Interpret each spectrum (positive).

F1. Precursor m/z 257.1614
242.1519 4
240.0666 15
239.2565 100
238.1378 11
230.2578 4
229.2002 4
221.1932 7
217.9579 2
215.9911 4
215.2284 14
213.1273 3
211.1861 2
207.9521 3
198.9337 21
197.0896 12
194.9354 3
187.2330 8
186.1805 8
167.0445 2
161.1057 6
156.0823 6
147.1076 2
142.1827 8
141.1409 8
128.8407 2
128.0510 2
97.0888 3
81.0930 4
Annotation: Tentative composition C14H22N2NaO+. This ion alone may not settle the call. Much of the strong signal is not assigned to this ion. RT = 4.3 min

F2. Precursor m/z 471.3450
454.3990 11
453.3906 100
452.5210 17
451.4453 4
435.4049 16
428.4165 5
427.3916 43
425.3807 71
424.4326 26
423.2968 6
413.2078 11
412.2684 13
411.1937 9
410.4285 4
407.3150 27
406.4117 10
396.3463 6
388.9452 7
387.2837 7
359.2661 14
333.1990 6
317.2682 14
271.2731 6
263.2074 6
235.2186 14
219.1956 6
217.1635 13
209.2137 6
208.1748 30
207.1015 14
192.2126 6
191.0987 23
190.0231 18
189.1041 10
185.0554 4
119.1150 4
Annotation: Tentative composition C30H47O4+. Much of the strong signal is not assigned to this ion. RT = 6.1 min

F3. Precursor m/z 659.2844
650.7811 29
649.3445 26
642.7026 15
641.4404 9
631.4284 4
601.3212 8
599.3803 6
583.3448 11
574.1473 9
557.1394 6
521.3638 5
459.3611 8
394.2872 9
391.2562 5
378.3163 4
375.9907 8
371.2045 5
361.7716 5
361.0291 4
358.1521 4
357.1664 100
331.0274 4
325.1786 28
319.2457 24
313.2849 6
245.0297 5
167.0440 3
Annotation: Tentative composition C33H50NaO8P2+. This ion alone may not settle the call. RT = 8.1 min

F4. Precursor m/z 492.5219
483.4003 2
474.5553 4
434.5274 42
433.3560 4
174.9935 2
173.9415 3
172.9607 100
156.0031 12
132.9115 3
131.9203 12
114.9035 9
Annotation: Likely inorganic or metal-containing ion. Confidence 0.65. RT = 11.2 min

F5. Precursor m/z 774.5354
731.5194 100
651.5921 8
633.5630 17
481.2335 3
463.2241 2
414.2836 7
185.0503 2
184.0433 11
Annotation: Probably PE O-38:5, C43H78NO7P, as [M+Na]+. This scan alone may not settle the call. Confidence 0.72. RT = 21.7 min

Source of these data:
Source: Homo sapiens
Mass spectrometer: LTQ Velos ETD
Method: LC-MS/MS lipidomics positive mode
Material: blood plasma
Clinical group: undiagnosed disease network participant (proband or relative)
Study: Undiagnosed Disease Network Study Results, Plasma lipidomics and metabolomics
